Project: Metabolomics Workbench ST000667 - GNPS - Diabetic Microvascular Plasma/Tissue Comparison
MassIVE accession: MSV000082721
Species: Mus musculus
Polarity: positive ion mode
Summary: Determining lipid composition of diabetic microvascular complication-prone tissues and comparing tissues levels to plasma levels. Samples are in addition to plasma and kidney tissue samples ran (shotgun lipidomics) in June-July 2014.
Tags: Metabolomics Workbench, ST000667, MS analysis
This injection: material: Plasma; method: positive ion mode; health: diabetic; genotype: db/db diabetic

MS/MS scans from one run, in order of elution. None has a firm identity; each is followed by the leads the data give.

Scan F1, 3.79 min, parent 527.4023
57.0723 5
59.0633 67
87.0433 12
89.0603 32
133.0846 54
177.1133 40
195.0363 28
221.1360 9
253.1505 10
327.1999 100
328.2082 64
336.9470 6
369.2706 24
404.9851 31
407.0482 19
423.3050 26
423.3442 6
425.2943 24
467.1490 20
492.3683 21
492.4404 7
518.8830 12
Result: Neutral losses: H2O + NH3 to 492.3683. Fragments with one fitting formula: 89.0603 C4H9O2+, 87.0433 C4H7O2+. Commonly read as 89.0603 (polyethylene glycol unit), though other structures fit.

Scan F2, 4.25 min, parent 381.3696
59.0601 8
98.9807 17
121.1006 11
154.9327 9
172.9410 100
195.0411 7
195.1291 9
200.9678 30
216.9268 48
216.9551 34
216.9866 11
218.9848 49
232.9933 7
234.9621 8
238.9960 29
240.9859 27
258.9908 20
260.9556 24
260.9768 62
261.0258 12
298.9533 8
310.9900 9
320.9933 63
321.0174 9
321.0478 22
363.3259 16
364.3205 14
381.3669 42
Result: Fragments with one fitting formula: 121.1006 C9H13+, 59.0601 C2H7N2+.

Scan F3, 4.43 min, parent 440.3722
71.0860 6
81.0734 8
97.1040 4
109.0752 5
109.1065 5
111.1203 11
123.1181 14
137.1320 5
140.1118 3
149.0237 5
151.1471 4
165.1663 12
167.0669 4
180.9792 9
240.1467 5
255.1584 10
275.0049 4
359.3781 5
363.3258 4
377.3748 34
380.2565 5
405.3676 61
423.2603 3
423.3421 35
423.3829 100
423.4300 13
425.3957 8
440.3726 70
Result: Fragments with one fitting formula: 137.1320 C10H17+, 109.0752 C6H9N2+, 71.0860 C5H11+.

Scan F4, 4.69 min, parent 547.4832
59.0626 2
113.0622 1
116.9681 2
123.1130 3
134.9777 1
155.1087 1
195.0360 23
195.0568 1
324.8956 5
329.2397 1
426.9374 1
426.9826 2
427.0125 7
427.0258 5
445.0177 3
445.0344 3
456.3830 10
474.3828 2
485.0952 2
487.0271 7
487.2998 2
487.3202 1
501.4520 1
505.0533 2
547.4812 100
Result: Ion formula probably C32H68O4P+.

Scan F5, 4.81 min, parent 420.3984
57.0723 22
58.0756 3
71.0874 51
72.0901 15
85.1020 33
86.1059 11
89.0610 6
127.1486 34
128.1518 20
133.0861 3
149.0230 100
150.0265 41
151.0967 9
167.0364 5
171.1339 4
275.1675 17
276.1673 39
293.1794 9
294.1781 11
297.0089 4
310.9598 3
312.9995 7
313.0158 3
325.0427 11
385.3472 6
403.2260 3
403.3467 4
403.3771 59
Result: Fragments with one fitting formula: 127.1486 C9H19+, 85.1020 C6H13+.

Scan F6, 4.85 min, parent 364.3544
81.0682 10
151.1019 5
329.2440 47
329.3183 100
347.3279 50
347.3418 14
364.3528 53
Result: Neutral losses: NH3 to 347.3279, H2O + NH3 to 329.3183.

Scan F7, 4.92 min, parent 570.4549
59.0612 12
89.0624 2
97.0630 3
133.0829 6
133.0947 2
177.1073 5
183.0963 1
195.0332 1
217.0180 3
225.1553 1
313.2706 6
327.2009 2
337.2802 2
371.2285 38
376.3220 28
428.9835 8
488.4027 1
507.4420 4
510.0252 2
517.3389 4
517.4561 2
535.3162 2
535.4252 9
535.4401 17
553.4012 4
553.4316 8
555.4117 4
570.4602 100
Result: Neutral losses: NH3 to 553.4316. Fragments with one fitting formula: 59.0612 C2H7N2+.

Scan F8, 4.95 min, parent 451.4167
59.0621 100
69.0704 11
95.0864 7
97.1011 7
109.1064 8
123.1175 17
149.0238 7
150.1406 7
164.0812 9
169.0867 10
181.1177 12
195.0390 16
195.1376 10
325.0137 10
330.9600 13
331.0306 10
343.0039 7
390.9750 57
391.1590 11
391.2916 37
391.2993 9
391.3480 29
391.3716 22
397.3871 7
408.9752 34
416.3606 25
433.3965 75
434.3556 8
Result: Fragments with one fitting formula: 169.0867 C9H13O3+, 123.1175 C9H15+, 97.1011 C7H13+, 95.0864 C7H11+, 69.0704 C5H9+.

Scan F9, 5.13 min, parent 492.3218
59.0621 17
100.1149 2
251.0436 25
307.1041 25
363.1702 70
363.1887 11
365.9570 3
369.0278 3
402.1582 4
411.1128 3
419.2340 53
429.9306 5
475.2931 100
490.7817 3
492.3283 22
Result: Candidate ion formulas, none certain: C30H42N3O3+ (53% of fragment height).

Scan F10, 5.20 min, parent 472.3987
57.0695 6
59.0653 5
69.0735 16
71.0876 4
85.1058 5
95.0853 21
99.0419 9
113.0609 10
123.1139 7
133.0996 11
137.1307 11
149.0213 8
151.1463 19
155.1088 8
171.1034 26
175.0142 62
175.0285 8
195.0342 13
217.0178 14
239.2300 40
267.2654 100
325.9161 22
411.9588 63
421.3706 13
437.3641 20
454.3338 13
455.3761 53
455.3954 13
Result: Neutral losses: H2O + NH3 to 437.3641. Fragments with one fitting formula: 95.0853 C7H11+, 57.0695 C4H9+.

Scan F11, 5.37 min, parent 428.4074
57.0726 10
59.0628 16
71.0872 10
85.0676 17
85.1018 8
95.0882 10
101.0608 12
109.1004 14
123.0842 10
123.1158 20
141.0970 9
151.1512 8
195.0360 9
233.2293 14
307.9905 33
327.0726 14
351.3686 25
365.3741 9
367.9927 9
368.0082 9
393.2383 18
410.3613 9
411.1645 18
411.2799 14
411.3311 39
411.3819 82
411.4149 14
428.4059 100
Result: Neutral losses: NH3 to 411.3819. Fragments with one fitting formula: 109.1004 C8H13+, 85.1018 C6H13+.

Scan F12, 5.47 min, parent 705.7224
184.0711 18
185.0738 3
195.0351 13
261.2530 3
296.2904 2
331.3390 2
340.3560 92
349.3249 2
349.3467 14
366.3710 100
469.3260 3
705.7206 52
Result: Candidate ion formulas, none certain: C46H93N2O2+ (53% of fragment height). If right, neutral C46H92N2O2, [M+H]+. Under C46H93N2O2+: fragment formulas: 366.3710 C24H48NO+, 349.3467 C24H45O+, 340.3560 C22H46NO+.

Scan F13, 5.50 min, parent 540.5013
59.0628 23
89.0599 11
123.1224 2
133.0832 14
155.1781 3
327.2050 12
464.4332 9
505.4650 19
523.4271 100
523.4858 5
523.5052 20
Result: Neutral losses: H2O + NH3 to 505.4650. Fragments with one fitting formula: 89.0599 C4H9O2+.

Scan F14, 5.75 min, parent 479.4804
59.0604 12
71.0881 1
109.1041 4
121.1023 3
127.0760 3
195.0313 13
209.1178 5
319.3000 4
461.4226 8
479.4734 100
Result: Fragments with one fitting formula: 127.0760 C7H11O2+, 59.0604 C2H7N2+.

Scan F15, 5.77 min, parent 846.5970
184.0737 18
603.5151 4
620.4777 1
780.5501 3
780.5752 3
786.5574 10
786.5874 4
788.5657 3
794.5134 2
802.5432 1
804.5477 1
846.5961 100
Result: Ion formula probably C49H85NO8P+. (p = 0.66).
Assigned peaks: m/z 184.0737 C5H15NO4P+ | m/z 780.5501 C44H79NO8P+ | m/z 786.5574 C47H79O7P+• | m/z 802.5432 C46H77NO8P+ | m/z 846.5961 C49H85NO8P+ (precursor)

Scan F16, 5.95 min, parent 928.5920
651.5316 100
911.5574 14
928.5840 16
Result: A weak lead: PI 40:6, C49H83O13P, [M+NH4]+. (p = 0.58)

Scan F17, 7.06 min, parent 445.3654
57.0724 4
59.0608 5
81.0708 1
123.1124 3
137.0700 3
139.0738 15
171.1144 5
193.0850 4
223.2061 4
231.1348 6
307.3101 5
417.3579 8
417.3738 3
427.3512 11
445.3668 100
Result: Ion formula probably C29H49O3+. This spectrum alone may not be enough to confirm it.

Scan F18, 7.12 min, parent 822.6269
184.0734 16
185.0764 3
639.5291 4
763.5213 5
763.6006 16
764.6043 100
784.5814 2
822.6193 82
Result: A weak lead: PC O-40:6, C48H86NO7P, [M+H]+. The selected precursor is its M+2 isotope peak. (p = 0.54)

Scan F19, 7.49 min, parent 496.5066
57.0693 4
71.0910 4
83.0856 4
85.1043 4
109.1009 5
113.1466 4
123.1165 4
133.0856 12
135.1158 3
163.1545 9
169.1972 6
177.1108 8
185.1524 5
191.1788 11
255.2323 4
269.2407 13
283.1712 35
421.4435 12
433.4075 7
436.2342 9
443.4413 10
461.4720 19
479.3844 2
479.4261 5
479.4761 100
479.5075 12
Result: Ion formula probably C32H66NO2+.
